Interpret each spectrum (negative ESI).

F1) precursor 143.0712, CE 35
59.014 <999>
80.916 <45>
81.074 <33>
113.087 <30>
Ion C7H11O3-, likely [M-H]- of C7H12O3; structure open. (p = 0.85) The spectrum may be mixed. tR 17.7 min.
Peak assignments: 59.014 C2H3O2- loss of C5H8O

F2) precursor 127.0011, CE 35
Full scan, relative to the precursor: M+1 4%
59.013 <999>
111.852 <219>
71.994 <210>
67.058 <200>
Ion C3H4NaO4-, likely [M+Na-2H]- of C3H6O4; structure open. This ion alone may not settle the call. (p = 0.81). tR 17.7 min.
Peak assignments: 59.013 C2H3O2- loss of CHNaO2

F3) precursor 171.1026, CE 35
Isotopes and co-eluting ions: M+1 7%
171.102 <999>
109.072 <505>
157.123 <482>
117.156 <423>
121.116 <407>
Tentative composition C9H15O3-. Some main peaks are unassigned, so the spectrum may be mixed. tR 17.7 min.

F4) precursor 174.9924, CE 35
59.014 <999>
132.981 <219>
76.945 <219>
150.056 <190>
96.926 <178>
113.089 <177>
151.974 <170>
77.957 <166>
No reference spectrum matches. No formula scored well. Precursor loses C2H2O to 132.981. tR 17.7 min.

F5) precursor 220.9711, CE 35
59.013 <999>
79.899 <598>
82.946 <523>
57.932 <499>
Likely inorganic or metal-containing ion. (p = 0.65). tR 17.7 min.

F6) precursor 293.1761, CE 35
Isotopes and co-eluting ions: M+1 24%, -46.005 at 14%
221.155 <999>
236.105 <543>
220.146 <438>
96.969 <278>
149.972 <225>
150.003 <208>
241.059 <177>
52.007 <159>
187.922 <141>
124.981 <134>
Ion formula C17H25O4-; adduct and structure open. A better scan would help confirm this. (p = 0.98). tR 17.7 min.
Peak assignments: 236.105 C13H16O4-•; 221.155 C14H21O2- loss of C3H4O2; 220.146 C14H20O2-•

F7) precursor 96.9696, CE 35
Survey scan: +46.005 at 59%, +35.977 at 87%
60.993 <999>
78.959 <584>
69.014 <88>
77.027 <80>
Tentative composition CH2ClO3-. A better scan would help confirm this. (p = 0.89). tR 17.7 min.
Peak assignments: 78.959 CClO2- loss of H2O; 60.993 CHO3- loss of HCl

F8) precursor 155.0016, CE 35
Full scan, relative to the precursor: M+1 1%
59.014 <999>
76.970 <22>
Tentative composition C3H7O5S-. This spectrum alone may not be enough to confirm it. (p = 0.84). tR 17.7 min.
Chance of each structure for C3H8O5S [M-H]-: LLQ, O=S(=O)(O)CC(O)CO, p=0.45; 2,2-dihydroxypropane-1-sulfonic acid, CC(O)(O)CS(=O)(=O)O, p=0.03; something else, p=0.52
Peak assignments: 59.014 C2H3O2- loss of CH4O3S

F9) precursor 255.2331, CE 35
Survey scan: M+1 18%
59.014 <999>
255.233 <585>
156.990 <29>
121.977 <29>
Ion C16H31O2-, likely [M-H]- of C16H32O2; structure open. (p = 0.75). tR 17.7 min.
Chance of each structure for C16H32O2 [M-H]-: Tetradecyl acetate, CCCCCCCCCCCCCCOC(C)=O, p=0.25; tetradecan-2-yl acetate, CCCCCCCCCCCCC(C)OC(C)=O, p=0.07; tetradecan-7-yl acetate, CCCCCCCC(CCCCCC)OC(C)=O, p=0.04; tetradecan-6-yl acetate, CCCCCCCCC(CCCCC)OC(C)=O, p=0.04; something else, p=0.60
Peak assignments: 255.233 C16H31O2- (precursor); 59.014 C2H3O2-

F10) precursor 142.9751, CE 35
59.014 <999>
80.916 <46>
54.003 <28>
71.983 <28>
Tentative composition C2H4ClO5-. This ion alone may not settle the call. (p = 0.74) The spectrum may be mixed. tR 17.7 min.

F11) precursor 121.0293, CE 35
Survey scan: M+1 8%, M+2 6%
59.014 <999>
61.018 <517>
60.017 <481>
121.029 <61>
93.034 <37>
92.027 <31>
Ion C7H5O2-, likely [M-H]- of C7H6O2; structure open. tR 17.8 min.

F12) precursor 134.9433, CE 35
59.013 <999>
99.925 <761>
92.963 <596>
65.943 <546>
Likely inorganic or metal-containing ion. (p = 0.65) The spectrum may be mixed. tR 17.8 min.

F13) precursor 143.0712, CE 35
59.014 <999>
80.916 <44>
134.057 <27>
Ion C7H11O3-, likely [M-H]- of C7H12O3; structure open. (p = 0.89) The spectrum may be mixed. tR 17.8 min.
Peak assignments: 59.014 C2H3O2- loss of C5H8O

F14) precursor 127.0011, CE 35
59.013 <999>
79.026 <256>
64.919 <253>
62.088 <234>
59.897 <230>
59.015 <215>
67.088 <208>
Ion formula C3H4NaO4-; adduct and structure open. This ion alone may not settle the call. tR 17.8 min.

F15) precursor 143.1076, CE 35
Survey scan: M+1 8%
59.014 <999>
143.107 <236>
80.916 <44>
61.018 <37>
Ion C8H15O2-, likely [M-H]- of C8H16O2; structure open. (p = 0.85). tR 17.8 min.
Chance of each structure for C8H16O2 [M-H]-: octanoate, CCCCCCCC(=O)O, p=0.27; Hexyl acetate, CCCCCCOC(C)=O, p=0.06; something else, p=0.67
Peak assignments: 143.107 C8H15O2- (precursor); 59.014 C2H3O2- loss of C6H12

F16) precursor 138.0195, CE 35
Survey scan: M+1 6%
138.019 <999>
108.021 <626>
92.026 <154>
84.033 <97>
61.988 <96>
Ion formula C6H4NO3-; adduct and structure open. tR 17.8 min.

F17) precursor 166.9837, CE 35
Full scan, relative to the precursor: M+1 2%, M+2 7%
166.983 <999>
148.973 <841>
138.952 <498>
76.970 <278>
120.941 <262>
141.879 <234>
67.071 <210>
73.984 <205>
Likely inorganic or metal-containing ion. (p = 0.80). tR 17.8 min.

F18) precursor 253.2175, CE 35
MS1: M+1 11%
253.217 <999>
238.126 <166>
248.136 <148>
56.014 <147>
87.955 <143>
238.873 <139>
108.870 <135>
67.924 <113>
Tentative composition C16H29O2-. tR 17.8 min.

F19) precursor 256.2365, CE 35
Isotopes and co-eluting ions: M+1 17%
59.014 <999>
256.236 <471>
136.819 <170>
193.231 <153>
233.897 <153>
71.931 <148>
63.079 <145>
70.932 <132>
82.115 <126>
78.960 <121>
Ion formula C16H31O2-; adduct and structure open. The selected precursor is its M+1 isotope peak. tR 17.8 min.

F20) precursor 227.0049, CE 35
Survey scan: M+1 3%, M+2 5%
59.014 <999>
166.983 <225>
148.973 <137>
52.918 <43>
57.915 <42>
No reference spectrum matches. Formula candidates: C6H11O5S2- (score 0.36, explains 82%). Precursor loses C2H4O2 to 166.983. tR 17.8 min.

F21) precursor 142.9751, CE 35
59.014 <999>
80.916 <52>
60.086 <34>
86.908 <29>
Tentative composition C2H4ClO5-. This ion alone may not settle the call. (p = 0.82) The spectrum may be mixed. tR 17.8 min.

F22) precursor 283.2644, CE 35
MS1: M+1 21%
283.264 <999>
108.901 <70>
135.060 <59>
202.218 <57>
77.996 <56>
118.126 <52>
Tentative composition C18H35O2-. tR 17.8 min.

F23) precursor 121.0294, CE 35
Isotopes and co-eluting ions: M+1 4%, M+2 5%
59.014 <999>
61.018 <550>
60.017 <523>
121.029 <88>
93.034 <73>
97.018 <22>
Ion C7H5O2-, likely [M-H]- of C7H6O2; structure open. Some main peaks are unassigned, so the spectrum may be mixed. tR 17.8 min.

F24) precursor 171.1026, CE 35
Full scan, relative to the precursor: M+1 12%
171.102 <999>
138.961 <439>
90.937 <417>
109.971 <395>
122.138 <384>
Tentative composition C9H15O3-. Some main peaks are unassigned, so the spectrum may be mixed. tR 17.8 min.

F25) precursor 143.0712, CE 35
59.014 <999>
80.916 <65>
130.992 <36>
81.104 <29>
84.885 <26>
Ion C7H11O3-, likely [M-H]- of C7H12O3; structure open. (p = 0.79) The spectrum may be mixed. tR 17.8 min.
Peak assignments: 59.014 C2H3O2- loss of C5H8O

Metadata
Organism: Vibrio cholerae
Instrument: Thermo Fusion Orbitrap
Strain: N16961 background
Method: hilic neg
Material: bacterial cells
Project: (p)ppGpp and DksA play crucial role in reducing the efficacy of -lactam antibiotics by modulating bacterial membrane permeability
